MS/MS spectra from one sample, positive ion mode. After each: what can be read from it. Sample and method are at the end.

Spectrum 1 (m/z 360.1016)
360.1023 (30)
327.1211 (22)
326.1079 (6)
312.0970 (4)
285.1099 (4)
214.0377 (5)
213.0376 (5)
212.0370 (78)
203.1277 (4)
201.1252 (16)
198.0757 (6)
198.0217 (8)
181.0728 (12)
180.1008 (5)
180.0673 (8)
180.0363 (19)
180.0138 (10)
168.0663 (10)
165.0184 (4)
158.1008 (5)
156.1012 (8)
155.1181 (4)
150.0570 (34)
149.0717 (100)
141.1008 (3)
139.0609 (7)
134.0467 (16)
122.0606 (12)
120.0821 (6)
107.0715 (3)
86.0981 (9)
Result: Likely Omeprazole sulfide 5-carboxylic acid, COc1ccc2nc(SCc3ncc(C(=O)O)c(OC)c3C)[nH]c2c1 (C17H17N3O4S, [M+H]+). This scan alone may not settle the call. Estimated probability 0.77. RT = 185 s.
Annotated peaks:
120.0821 = C8H10N+
122.0606 = C7H8NO+
149.0717 = C8H9N2O+
168.0663 = C8H10NO3+ (loss of C9H8N2OS)
180.0363 = C8H8N2OS+•
180.0673 = C9H10NO3+ (loss of C8H8N2OS)
360.1023 = precursor
Ranked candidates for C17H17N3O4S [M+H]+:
0.77 Omeprazole sulfide 5-carboxylic acid, COc1ccc2nc(SCc3ncc(C(=O)O)c(OC)c3C)[nH]c2c1
0.03 COC(=O)c1c[nH]c(CSc2nc3ccc(OC)cc3[nH]2)c(C)c1=O (in silico)
0.20 none of these

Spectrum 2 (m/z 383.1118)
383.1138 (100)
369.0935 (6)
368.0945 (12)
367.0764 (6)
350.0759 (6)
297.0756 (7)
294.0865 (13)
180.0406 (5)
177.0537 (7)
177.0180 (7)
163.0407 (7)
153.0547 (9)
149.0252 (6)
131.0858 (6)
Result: Ion formula probably C21H19O7+. This scan alone may not settle the call. RT = 267 s

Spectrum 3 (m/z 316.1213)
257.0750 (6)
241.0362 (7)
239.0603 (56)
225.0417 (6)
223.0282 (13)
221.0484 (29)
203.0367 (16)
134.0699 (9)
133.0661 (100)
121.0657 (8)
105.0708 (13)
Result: Small ions: 121.0657 C8H9O+, 105.0708 C8H9+. RT = 297 s

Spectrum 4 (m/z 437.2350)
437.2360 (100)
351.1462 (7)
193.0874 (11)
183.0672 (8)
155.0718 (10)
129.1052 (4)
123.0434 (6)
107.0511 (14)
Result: Ion formula probably C18H38NaO10+. This ion alone may not settle the call. RT = 179 s

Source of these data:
Species: Homo sapiens
Mass spectrometer: impact
Sample: material: feces; clinical group: Crohn's disease; treatment: surgery (ileocolonic resection or colectomy)
Data set: SEED Grants - IBD Fecal
Keywords: GNPS, IBD, Fecal, Metabolomics
